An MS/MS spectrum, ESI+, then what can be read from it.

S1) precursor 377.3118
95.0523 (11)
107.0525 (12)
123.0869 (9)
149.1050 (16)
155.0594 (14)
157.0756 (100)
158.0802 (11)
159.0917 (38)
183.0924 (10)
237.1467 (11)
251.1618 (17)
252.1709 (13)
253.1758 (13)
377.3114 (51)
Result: Fragments with one fitting formula: 159.0917 C10H11N2+, 157.0756 C10H9N2+. Often a marker: 159.0917 (tryptophan immonium); isomers are possible. Retention time: 5.9 min.

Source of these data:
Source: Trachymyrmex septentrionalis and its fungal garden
MS platform: impact HD
Material: fungus garden
Latitude and longitude as deposited: 34.59 N, 78.45 W
Extract: dichloromethane:methanol 2:1
Dataset: Trachymyrmex septentrionalis fungus gardens - NJ2017-NC2019
Accession: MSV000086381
